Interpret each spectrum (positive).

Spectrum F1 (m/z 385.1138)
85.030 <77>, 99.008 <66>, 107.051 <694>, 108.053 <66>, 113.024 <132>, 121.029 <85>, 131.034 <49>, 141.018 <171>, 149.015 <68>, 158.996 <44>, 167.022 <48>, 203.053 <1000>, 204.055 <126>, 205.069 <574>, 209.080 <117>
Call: By mass alone: 113.024 C5H5O3+, 107.051 C7H7O+, 99.008 C4H3O3+. RT 1.6 min.

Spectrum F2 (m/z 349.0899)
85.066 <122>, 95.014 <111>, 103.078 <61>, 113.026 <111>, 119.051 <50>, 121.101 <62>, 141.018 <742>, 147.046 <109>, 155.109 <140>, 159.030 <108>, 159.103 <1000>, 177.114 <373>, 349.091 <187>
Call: By mass alone: 121.101 C9H13+, 95.014 C5H3O2+, 85.066 C5H9O+. RT 2.6 min.

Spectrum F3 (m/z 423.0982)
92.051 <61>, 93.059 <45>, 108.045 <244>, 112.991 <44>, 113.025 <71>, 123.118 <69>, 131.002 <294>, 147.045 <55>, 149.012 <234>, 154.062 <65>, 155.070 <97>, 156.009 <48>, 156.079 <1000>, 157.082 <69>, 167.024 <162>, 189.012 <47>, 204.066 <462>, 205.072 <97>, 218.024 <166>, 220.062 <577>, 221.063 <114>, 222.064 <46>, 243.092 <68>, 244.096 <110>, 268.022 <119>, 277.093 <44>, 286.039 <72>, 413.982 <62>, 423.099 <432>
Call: By mass alone: 123.118 C9H15+, 113.025 C5H5O3+, 108.045 C6H6NO+. Ranked ion formulas (unconfirmed): C17H19N4O7S+ (score 0.25, explains 87%). RT 4.0 min.

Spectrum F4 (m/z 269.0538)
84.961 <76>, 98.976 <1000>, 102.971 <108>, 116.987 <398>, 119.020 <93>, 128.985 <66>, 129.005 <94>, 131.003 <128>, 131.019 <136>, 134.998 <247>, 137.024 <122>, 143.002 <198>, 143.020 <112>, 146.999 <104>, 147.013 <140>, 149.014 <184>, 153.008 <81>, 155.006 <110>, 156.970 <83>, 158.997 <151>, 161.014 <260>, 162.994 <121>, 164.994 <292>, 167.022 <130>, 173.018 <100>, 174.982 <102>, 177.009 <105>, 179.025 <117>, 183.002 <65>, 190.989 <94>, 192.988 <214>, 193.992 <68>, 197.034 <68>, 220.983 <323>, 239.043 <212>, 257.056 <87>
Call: Probably not a sample metabolite as such: calcium adduct ion, CaC6H14N4O4Na+. Estimated probability 0.57. RT 0.2 min.

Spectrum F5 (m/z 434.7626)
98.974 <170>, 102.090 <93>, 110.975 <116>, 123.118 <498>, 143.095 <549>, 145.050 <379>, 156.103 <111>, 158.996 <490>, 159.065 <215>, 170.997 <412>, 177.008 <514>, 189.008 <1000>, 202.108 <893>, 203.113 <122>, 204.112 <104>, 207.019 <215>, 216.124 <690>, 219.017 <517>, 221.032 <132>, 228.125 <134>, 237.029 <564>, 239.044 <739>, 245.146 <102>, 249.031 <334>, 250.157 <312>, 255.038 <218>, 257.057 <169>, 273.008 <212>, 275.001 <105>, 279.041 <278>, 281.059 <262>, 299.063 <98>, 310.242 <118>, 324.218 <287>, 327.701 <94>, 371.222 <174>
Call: By mass alone: 156.103 C8H14NO2+, 123.118 C9H15+. RT 4.8 min.

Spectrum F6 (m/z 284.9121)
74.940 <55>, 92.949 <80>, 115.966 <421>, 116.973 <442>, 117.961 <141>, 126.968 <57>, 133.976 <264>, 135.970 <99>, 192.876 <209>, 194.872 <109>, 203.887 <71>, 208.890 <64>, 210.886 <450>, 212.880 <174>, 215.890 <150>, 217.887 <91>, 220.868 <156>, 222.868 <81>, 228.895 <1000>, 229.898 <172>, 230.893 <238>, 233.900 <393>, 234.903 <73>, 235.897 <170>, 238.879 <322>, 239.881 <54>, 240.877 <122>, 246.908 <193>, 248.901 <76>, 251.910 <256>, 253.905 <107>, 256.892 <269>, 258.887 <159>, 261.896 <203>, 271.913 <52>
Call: Likely inorganic or metal-containing ion. Estimated probability 0.80. RT 10.5 min.

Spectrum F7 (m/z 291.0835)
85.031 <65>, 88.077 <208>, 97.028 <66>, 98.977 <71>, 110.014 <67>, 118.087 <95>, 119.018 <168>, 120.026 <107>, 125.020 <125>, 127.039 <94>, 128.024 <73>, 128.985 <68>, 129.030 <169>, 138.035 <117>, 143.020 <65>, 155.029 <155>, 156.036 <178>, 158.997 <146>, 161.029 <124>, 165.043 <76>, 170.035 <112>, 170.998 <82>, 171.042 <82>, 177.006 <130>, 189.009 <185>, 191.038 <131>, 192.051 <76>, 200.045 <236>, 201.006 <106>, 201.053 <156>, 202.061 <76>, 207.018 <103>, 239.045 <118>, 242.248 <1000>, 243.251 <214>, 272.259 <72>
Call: Neutral losses: C6H10O5 to 129.030. By mass alone: 118.087 C5H12NO2+. RT 5.3 min.

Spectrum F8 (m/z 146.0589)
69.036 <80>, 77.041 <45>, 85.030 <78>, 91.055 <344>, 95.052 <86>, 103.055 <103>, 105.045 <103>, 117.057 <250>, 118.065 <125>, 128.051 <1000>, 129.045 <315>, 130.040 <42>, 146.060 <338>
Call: Neutral losses: CO to 118.065. By mass alone: 105.045 C6H5N2+, 91.055 C7H7+. Possible markers: 91.055 (benzyl or tropylium). RT 0.6 min.

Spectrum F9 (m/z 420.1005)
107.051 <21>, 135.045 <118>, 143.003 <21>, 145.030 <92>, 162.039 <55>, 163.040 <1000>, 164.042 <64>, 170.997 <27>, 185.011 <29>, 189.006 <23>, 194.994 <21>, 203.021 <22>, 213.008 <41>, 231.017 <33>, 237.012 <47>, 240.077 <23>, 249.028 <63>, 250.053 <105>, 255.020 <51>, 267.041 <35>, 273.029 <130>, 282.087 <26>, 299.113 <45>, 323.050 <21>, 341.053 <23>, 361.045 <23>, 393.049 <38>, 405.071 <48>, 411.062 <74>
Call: Ranked ion formulas (unconfirmed): C20H17F3N3O2S+ (score 0.14, explains 87%). RT 2.2 min.

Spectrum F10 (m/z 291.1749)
81.070 <52> <C6H9+>, 84.082 <477>, 85.085 <43>, 98.978 <57>, 102.095 <48>, 132.085 <1000> <C6H14NS+>, 133.089 <130>, 134.081 <121> <C5H12NO3+>, 135.000 <47>, 145.050 <193>, 164.985 <43>, 202.107 <237>, 215.145 <50>
Call: Ion C13H27N2O3S+, likely [M+H]+ of C13H26N2O3S; structure open. Class: Carboxylic acids and derivatives. This scan alone may not settle the call. Estimated probability 0.89. RT 2.5 min.

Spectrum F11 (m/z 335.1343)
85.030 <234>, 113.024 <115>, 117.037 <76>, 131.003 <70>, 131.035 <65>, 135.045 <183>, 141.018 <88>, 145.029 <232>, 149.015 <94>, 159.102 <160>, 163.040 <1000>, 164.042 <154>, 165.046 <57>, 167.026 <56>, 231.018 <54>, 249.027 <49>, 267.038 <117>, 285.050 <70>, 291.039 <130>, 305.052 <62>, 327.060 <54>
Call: Neutral losses: C6H8O6 to 159.102. By mass alone: 113.024 C5H5O3+, 85.030 C4H5O2+. RT 2.1 min.

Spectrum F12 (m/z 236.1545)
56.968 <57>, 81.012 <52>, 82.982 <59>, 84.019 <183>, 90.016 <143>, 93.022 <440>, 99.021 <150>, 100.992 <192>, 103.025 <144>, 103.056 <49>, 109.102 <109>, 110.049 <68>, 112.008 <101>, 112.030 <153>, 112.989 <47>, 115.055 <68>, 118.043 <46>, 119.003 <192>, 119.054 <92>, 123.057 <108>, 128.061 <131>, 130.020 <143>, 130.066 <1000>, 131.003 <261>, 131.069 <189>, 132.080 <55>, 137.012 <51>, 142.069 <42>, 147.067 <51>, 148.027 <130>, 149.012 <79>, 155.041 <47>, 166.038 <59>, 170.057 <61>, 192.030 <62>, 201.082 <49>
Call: Unknown. RT 3.1 min.

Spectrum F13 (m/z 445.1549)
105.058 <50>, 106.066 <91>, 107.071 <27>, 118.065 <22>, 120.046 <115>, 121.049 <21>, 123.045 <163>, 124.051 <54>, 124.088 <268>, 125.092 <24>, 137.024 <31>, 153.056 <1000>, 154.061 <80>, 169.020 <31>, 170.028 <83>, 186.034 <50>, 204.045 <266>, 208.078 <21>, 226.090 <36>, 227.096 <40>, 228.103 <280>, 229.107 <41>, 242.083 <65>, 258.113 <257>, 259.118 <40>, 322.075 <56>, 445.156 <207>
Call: By mass alone: 153.056 C8H9O3+, 124.051 C5H6N3O+, 106.066 C7H8N+. Ranked ion formulas (unconfirmed): C21H25N4O5S+ (score 0.34, explains 96%). RT 4.1 min.

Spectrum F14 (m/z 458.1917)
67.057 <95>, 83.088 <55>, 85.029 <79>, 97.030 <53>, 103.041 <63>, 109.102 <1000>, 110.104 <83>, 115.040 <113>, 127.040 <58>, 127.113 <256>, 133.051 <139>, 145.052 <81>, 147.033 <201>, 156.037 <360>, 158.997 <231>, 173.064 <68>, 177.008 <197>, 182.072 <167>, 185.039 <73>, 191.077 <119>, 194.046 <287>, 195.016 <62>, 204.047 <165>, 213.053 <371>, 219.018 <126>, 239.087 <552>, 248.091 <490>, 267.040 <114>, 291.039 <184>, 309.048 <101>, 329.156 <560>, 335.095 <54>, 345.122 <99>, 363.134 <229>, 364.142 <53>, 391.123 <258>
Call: By mass alone: 145.052 C7H5N4+, 127.113 C8H15O+, 115.040 C5H7O3+, 109.102 C8H13+, 85.029 C4H5O2+. RT 2.9 min.

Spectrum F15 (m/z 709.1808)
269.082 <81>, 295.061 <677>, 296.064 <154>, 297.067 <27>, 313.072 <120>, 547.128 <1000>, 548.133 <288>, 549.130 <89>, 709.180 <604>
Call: Best ion formula, uncertain: C32H35O18+. What was isolated is the M+2 isotope of that ion. Estimated probability 0.58. RT 2.5 min.

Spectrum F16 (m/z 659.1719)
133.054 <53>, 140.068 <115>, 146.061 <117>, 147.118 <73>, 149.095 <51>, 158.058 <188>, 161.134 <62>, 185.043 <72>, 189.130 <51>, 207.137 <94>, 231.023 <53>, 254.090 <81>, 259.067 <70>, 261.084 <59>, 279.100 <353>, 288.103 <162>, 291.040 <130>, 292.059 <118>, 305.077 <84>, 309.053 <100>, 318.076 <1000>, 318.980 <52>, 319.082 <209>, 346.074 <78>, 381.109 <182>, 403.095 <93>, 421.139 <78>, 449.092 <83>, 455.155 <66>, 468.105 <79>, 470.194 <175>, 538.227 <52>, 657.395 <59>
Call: By mass alone: 161.134 C12H17+, 147.118 C11H15+. RT 2.8 min.

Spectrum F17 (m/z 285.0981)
69.036 <54>, 79.055 <332> <C6H7+>, 80.060 <52>, 81.036 <66>, 85.030 <600> <C4H5O2+>, 97.030 <237> <C5H5O2+>, 99.044 <77>, 105.037 <49>, 109.029 <109> <C6H5O2+>, 117.034 <89> <C8H5O+>, 123.045 <1000> <C7H7O2+>, 124.048 <121>, 124.991 <48>, 127.040 <302> <C6H7O3+>, 128.042 <45>, 131.002 <91>, 135.044 <203> <C8H7O2+>, 143.001 <88>, 145.030 <100> <C9H5O2+>, 145.050 <338> <C6H9O4+>, 149.011 <55>, 163.040 <542> <C9H7O3+>, 167.022 <58>, 189.004 <48> <C6H5O7+>, 217.040 <56>, 231.023 <61>, 249.027 <81>, 267.039 <50>
Call: [M+H]+ of C13H16O7; probably Benzoyl-beta-D-glucoside, O=C(OC1OC(CO)C(O)C(O)C1O)c1ccccc1 or a near isomer. Class: Organooxygen compounds. Estimated probability 0.74. RT 2.2 min.
Ranked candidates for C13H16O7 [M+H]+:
Benzoyl-beta-D-glucoside, O=C(OC1OC(CO)C(O)C(O)C1O)c1ccccc1 (0.74)
something else (0.26)

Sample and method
Source given for the study: food metagenome
Mass spectrometer: maXis
Study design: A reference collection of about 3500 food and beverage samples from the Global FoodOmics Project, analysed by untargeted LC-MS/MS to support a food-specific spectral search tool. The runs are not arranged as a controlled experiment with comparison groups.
Material: food and beverage
Method: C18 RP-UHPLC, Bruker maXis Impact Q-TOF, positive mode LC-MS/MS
Extract: ethanol
Title: Global Foodomics dataset 3500
